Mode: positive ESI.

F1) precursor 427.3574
over 30%	165.0913 [C10H13O2+]
10 to 30%	69.0702 [C5H9+], 83.0857 [C6H11+]
up to 10%	55.0547 [C4H7+], 57.0705 [C4H9+], 81.0702 [C6H9+], 120.0809, 166.0864, 370.8808, 422.0655
-> Likely formula C29H46O2 ([M+H]+, ion C29H47O2+). Class: Prenol lipids. Estimated probability 0.81. Retention time: 475 s.
Ranked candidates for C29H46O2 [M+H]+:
CC(C)=CCCC(C)=CCCC(C)CCCC1(C)CCc2c(C)c(O)c(C)c(C)c2O1 (0.49)
not listed (0.51)

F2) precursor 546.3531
over 30%	104.1070 [C5H14NO+], 487.2804 [C23H45NaO7P+]
10 to 30%	86.0966 [C5H12N+], 146.9820 [C2H5NaO4P+], 341.3059 [C21H41O3+]
up to 10%	488.2841, 546.3521 [C26H54NNaO7P+ precursor]
-> Likely formula C26H54NO7P ([M+Na]+, ion C26H54NNaO7P+). Estimated probability 0.98. Retention time: 471 s.

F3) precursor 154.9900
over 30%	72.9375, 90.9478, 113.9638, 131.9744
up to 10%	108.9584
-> Reads as inorganic or metal-containing ion. Estimated probability 0.80. Retention time: 474 s.

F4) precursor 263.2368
over 30%	67.0546 [C5H7+], 81.0701 [C6H9+], 95.0856 [C7H11+], 109.1013 [C8H13+], 245.2265 [C18H29+], 263.2369 [C18H31O+ precursor]
10 to 30%	107.0856 [C8H11+], 121.1012 [C9H13+], 123.1168 [C9H15+], 133.1013 [C10H13+]
-> The ion is C18H31O+. Estimated probability 1.00. Retention time: 469 s.

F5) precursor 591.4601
over 30%	591.4600 [C34H64NaO6+ precursor]
10 to 30%	293.2091 [C16H30NaO3+], 321.2392 [C18H34NaO3+]
up to 10%	77.9761, 102.0135, 104.1072, 184.0737 [C9H12O4+•], 226.9272, 317.8149
-> Tentative composition C34H64NaO6+. A better scan would help confirm this. Estimated probability 0.73. Retention time: 476 s.
Ranked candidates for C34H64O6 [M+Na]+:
4,7-di(nonanoyloxy)heptyl nonanoate, CCCCCCCCC(=O)OCCCC(CCCOC(=O)CCCCCCCC)OC(=O)CCCCCCCC (0.10)
not listed (0.90)

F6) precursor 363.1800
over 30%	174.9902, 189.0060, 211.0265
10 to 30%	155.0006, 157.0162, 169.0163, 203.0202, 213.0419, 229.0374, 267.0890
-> Reads as metal adduct ion. Estimated probability 0.86. Retention time: 478 s.

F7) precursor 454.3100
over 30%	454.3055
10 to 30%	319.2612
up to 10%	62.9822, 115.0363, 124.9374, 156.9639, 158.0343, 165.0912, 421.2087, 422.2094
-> No annotation. Retention time: 469 s.

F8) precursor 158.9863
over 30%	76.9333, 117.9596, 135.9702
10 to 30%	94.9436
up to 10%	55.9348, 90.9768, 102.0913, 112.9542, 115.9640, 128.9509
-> Reads as inorganic or metal-containing ion. Estimated probability 0.80. Retention time: 475 s.

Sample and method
Source: Mus musculus
Acquired on: Q Exactive
Study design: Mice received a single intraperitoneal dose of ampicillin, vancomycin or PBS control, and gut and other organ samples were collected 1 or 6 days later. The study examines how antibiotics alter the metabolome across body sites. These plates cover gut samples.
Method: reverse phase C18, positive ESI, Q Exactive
Extract: methanol-water (1:1)
Data set: ABX 3D Mouse Plates 1-16
